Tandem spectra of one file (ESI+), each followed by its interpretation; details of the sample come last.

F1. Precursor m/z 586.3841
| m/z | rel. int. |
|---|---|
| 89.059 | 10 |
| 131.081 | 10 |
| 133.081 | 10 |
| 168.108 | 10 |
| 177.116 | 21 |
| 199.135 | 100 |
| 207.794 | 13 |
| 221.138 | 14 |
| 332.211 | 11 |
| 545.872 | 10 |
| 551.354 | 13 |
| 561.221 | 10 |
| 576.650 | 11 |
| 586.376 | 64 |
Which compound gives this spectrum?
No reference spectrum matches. No confident formula. By mass alone: 131.081 C5H11N2O2+, 89.059 C4H9O2+. Retention time: 4.0 min.

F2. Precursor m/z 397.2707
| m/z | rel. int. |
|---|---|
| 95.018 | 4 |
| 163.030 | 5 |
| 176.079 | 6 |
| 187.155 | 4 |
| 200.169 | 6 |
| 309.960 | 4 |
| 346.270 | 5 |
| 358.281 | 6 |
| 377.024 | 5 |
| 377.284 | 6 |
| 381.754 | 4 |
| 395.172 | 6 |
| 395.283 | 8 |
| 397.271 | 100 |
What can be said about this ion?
Ion formula probably C24H38NaO3+. A better scan would help confirm this. Retention time: 4.4 min.

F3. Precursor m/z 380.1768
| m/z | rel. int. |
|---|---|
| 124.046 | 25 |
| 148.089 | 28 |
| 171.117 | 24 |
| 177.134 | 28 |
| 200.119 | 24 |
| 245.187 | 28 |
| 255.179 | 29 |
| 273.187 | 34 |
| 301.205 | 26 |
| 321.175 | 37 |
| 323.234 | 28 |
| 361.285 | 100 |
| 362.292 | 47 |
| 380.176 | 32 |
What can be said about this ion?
Ion formula probably C18H28NaO7+. What was isolated is the M+1 isotope of that ion. Retention time: 4.5 min.

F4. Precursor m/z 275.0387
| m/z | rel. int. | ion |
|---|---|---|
| 88.080 | 8 |  |
| 95.086 | 15 |  |
| 122.997 | 17 |  |
| 129.069 | 7 | C10H9+ (loss of C6H4Cl2) |
| 147.120 | 7 |  |
| 158.976 | 100 | C7H5Cl2+ (loss of C9H8) |
| 160.901 | 9 |  |
| 160.972 | 38 |  |
| 162.006 | 7 |  |
| 179.151 | 7 |  |
| 205.102 | 5 |  |
| 221.996 | 7 |  |
| 226.998 | 7 |  |
| 236.123 | 12 |  |
Identity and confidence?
Composition C16H13Cl2+; not identified further. A better scan would help confirm this. Retention time: 4.5 min.
Structure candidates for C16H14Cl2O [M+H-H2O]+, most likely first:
4-(3,4-dichlorophenyl)-1,2,3,4-tetrahydronaphthalen-1-ol, OC1CCC(c2ccc(Cl)c(Cl)c2)c2ccccc21 0.13
other 0.87

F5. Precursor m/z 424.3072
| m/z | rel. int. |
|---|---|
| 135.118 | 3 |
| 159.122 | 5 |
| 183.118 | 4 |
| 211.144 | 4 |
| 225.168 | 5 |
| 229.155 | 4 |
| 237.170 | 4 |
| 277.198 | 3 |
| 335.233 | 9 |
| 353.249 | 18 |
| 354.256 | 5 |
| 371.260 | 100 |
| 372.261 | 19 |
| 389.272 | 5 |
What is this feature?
Composition C24H42NO5+; not identified further. A better scan would help confirm this. Retention time: 4.6 min.

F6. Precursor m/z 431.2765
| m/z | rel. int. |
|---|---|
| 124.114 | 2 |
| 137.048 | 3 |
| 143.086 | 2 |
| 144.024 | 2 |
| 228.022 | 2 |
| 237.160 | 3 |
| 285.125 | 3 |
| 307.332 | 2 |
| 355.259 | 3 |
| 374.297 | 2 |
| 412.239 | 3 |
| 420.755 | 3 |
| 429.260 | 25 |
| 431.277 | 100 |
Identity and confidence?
Ion formula probably C24H40NaO5+. Retention time: 4.6 min.

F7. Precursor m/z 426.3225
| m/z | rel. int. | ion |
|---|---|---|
| 145.101 | 13 | C11H13+ |
| 185.130 | 9 |  |
| 201.163 | 7 | C15H21+ |
| 227.145 | 8 |  |
| 239.166 | 7 |  |
| 259.173 | 13 |  |
| 355.264 | 100 | C24H35O2+ (loss of H9NO3) |
| 356.263 | 31 |  |
| 371.260 | 33 |  |
| 373.273 | 39 | C24H37O3+ (loss of 2 H2O + NH3) |
| 374.277 | 8 |  |
| 391.285 | 7 | C24H39O4+ (loss of H2O + NH3) |
| 424.300 | 12 |  |
| 426.320 | 15 | C24H44NO5+ precursor |
Best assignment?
[M+NH4]+ of C24H40O5; probably cholic acid, CC(CCC(=O)O)C1CCC2C3C(O)CC4CC(O)CCC4(C)C3CC(O)C12C or a near isomer. Retention time: 4.6 min.
Structure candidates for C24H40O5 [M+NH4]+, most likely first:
cholic acid, CC(CCC(=O)O)C1CCC2C3C(O)CC4CC(O)CCC4(C)C3CC(O)C12C 0.10
1beta,3alpha,7alpha-Trihydroxy-5beta-cholan-24-oic Acid, CC(CCC(=O)O)C1CCC2C3C(O)CC4CC(O)CC(O)C4(C)C3CCC12C 0.06
1,3,12-Trihydroxycholan-24-oic acid, CC(CCC(=O)O)C1CCC2C3CCC4CC(O)CC(O)C4(C)C3CC(O)C12C 0.05
avicholic acid, CC(CCC(=O)O)C1C(O)CC2C3C(O)CC4CC(O)CCC4(C)C3CCC21C 0.05
other 0.74

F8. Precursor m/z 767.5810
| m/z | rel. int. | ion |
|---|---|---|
| 156.088 | 5 |  |
| 161.129 | 5 |  |
| 175.151 | 5 |  |
| 189.161 | 7 |  |
| 215.179 | 4 | C16H23+ |
| 221.152 | 5 |  |
| 243.209 | 7 | C18H27+ |
| 275.203 | 5 |  |
| 339.267 | 12 | C24H35O+ |
| 357.279 | 100 | C24H37O2+ |
| 358.286 | 31 | C24H38O2+• |
| 375.291 | 24 |  |
| 569.166 | 5 |  |
| 765.474 | 13 |  |
What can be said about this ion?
Ion formula probably C48H79O7+. This ion alone may not settle the call. Retention time: 4.7 min.

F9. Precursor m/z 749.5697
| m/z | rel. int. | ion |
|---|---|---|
| 133.100 | 12 |  |
| 161.131 | 11 | C12H17+ |
| 181.116 | 8 |  |
| 195.140 | 10 |  |
| 201.166 | 11 |  |
| 215.180 | 11 | C16H23+ |
| 226.190 | 9 |  |
| 265.164 | 9 | C12H25O6+ |
| 357.279 | 100 | C24H37O2+ |
| 358.279 | 31 |  |
| 375.285 | 8 |  |
| 481.195 | 7 |  |
| 553.201 | 10 |  |
| 713.398 | 7 |  |
Best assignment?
Ion formula probably C48H77O6+. Retention time: 4.7 min.

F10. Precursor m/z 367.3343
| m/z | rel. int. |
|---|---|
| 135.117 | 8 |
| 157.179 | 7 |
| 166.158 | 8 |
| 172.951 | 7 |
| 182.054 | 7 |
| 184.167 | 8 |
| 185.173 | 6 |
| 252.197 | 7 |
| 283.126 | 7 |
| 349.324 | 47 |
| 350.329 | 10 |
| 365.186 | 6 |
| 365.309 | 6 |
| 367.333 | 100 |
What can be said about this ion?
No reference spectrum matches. No confident formula. Losses from the precursor: H2O to 349.324. By mass alone: 135.117 C10H15+. Retention time: 5.0 min.

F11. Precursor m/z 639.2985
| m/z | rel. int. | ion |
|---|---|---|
| 119.087 | 16 |  |
| 133.102 | 29 | C10H13+ |
| 145.101 | 20 | C11H13+ |
| 199.148 | 59 | C15H19+ |
| 259.169 | 30 | C17H23O2+ |
| 321.246 | 13 |  |
| 357.277 | 14 |  |
| 459.236 | 19 | C24H36NaO7+ (loss of C6H12O6) |
| 472.049 | 13 |  |
| 519.264 | 15 |  |
| 579.282 | 50 | C30H43O11+ (loss of H5NaO2) |
| 580.289 | 22 | C30H44O11+• |
| 581.260 | 43 |  |
| 639.298 | 100 | C30H48NaO13+ precursor |
Annotation?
Ion formula probably C30H48NaO13+. A better scan would help confirm this. Retention time: 5.2 min.

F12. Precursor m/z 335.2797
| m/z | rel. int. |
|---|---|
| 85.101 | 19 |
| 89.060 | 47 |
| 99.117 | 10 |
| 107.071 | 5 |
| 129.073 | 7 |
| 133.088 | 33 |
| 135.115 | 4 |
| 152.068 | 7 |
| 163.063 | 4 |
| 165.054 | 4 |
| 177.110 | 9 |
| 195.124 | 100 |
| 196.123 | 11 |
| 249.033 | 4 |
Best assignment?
Ion formula probably C18H39O5+. This spectrum alone may not be enough to confirm it. Retention time: 5.8 min.

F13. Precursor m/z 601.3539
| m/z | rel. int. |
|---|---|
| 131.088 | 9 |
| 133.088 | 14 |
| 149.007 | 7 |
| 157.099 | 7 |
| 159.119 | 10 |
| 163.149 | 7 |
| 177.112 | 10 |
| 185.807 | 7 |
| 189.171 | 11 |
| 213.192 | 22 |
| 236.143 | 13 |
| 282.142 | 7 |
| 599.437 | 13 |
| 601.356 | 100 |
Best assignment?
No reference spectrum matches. No confident formula. By mass alone: 163.149 C12H19+. Retention time: 5.9 min.

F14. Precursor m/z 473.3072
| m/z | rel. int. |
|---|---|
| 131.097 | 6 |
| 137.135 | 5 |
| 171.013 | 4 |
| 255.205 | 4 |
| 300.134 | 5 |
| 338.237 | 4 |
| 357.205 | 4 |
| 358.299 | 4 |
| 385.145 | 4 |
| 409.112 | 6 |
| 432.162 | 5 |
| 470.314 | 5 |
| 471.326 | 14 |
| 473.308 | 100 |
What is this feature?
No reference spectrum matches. No confident formula. Retention time: 5.9 min.

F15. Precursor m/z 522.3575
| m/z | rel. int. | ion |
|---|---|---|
| 86.098 | 15 |  |
| 103.942 | 14 |  |
| 119.086 | 14 | C9H11+ |
| 133.083 | 14 |  |
| 149.132 | 14 | C11H17+ |
| 184.072 | 52 | C5H15NO4P+ |
| 203.180 | 99 | C15H23+ |
| 204.181 | 14 |  |
| 209.118 | 24 |  |
| 227.201 | 14 | C14H27O2+ |
| 443.273 | 15 |  |
| 463.269 | 23 |  |
| 465.250 | 18 |  |
| 522.351 | 100 | C26H53NO7P+ precursor |
Identity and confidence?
Composition C26H53NO7P+; not identified further. A better scan would help confirm this. Retention time: 6.0 min.

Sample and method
Organism: Homo sapiens
Instrument: maXis impact HD
Material: stool (fecal swab)
Method: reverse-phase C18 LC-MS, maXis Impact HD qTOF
Extract: 90% ethanol-water
Data set: American Gut Phase 1 - Metabolomics
Accession: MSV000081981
